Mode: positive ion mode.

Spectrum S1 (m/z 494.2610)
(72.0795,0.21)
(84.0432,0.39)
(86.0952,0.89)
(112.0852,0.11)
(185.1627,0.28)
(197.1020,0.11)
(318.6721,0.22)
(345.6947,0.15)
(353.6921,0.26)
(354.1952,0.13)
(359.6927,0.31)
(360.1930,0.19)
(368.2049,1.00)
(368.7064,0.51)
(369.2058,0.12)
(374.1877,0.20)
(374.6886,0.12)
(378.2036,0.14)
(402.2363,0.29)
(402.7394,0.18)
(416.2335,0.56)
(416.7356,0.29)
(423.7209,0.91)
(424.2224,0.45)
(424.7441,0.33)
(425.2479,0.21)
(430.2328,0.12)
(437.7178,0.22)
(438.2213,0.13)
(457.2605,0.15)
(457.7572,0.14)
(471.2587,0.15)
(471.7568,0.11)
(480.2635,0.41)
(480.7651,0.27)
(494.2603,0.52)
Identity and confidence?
By mass alone: 86.0952 C5H12N+, 72.0795 C4H10N+. No confident formula. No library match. Eluted at 3.8 min.

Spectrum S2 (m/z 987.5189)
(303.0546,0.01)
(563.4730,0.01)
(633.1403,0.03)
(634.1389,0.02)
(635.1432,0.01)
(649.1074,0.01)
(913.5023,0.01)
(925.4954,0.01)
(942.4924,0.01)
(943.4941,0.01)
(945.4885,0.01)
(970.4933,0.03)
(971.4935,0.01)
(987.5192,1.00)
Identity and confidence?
Losses from the precursor: NH3 to 970.4933, CH3NO to 942.4924. No confident formula. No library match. Eluted at 3.8 min.

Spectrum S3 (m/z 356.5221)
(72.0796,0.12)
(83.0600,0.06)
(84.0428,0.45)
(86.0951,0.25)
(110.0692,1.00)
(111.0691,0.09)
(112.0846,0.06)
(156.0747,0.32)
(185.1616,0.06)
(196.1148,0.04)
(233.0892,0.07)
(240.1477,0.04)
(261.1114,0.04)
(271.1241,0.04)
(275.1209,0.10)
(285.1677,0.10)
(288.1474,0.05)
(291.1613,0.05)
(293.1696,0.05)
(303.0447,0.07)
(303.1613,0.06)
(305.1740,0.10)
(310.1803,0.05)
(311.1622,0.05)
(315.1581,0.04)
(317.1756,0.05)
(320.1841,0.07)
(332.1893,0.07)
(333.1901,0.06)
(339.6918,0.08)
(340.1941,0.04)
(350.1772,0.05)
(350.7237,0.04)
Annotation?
By mass alone: 86.0951 C5H12N+, 72.0796 C4H10N+. No confident formula. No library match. Eluted at 3.8 min.

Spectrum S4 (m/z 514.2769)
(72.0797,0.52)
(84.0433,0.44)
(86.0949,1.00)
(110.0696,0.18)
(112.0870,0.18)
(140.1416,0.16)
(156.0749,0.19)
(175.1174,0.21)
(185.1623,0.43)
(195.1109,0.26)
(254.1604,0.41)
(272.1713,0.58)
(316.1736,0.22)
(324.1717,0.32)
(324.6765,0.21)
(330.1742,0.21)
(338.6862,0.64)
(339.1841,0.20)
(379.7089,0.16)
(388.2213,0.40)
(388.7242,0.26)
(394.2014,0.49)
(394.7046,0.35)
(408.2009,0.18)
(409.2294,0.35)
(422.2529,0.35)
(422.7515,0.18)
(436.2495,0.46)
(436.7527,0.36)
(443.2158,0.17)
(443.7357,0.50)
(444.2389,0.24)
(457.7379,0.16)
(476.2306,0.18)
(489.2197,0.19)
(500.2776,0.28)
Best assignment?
By mass alone: 140.1416 C9H18N+, 86.0949 C5H12N+, 72.0797 C4H10N+. No confident formula. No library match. Eluted at 4.0 min.

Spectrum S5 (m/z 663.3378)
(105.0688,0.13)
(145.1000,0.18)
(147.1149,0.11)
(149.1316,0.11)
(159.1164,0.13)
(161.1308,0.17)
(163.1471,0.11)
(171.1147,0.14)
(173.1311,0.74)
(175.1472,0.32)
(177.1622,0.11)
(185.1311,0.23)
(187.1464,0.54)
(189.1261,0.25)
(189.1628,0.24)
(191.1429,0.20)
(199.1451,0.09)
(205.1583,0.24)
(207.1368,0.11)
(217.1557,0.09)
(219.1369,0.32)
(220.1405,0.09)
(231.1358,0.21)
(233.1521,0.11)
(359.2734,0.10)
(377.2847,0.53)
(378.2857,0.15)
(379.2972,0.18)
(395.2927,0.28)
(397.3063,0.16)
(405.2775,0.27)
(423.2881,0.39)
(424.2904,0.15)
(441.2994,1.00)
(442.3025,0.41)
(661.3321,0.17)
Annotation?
By mass alone: 163.1471 C12H19+, 149.1316 C11H17+. Formula candidates: C35H51O12+, score 0.11. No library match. Eluted at 4.7 min.

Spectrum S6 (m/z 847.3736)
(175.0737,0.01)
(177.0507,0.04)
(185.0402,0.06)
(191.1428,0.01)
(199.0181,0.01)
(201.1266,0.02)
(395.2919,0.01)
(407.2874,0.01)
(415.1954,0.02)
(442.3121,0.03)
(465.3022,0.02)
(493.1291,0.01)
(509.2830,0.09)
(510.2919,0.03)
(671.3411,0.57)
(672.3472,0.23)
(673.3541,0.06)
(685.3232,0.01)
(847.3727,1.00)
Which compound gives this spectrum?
Losses from the precursor: C6H8O6 to 671.3411. Best ion formula, uncertain: C41H60NaO17+. Eluted at 4.7 min.

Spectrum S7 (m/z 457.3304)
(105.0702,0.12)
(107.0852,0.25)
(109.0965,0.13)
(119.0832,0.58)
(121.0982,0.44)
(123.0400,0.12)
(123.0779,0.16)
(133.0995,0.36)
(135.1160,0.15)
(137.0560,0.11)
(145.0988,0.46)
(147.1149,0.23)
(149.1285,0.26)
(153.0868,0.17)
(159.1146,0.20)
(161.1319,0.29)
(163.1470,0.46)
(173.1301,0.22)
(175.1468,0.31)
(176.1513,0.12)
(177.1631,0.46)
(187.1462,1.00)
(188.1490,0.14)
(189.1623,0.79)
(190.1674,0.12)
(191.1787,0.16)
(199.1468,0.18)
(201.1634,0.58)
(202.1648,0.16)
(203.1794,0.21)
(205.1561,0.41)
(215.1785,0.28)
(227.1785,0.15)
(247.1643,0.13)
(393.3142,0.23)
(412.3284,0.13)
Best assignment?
Losses from the precursor: CH2O2 + H2O to 393.3142. Best ion formula, uncertain: C29H45O4+. This scan alone may not settle the call. Eluted at 5.0 min.

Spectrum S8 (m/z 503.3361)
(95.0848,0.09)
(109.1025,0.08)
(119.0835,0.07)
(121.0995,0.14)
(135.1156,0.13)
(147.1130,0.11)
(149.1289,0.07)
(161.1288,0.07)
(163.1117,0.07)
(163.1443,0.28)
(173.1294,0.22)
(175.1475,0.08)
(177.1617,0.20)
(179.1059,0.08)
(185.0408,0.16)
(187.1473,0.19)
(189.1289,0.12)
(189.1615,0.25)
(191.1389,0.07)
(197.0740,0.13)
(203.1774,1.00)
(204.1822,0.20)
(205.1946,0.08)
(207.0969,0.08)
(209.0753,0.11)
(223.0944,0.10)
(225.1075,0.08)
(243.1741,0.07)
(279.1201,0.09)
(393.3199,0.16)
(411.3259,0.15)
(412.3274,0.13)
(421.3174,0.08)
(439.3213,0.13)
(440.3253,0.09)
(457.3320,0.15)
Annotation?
Losses from the precursor: CH2O2 + H2O to 439.3213. Likely Medicagenic acid, CC1(C)CCC2(C(=O)O)CCC3(C)C(=CCC4C5(C)CC(O)C(O)C(C)(C(=O)O)C5CCC43C)C2C1 or a close isomer (C30H46O6, [M+H]+). Likely class: Prenol lipids. Eluted at 5.0 min.
Possible structures for C30H46O6 [M+H]+ (probability): Medicagenic acid, CC1(C)CCC2(C(=O)O)CCC3(C)C(=CCC4C5(C)CC(O)C(O)C(C)(C(=O)O)C5CCC43C)C2C1: 33%; other: 67%

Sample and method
Source given for the study: food metagenome
Acquired on: maXis
Study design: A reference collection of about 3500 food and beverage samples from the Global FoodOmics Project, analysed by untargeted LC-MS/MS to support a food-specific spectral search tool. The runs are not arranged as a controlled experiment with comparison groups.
Extract: ethanol
Material: food and beverage
Method: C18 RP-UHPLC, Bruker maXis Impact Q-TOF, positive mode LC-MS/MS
Dataset: Global Foodomics dataset 3500
Tags: food
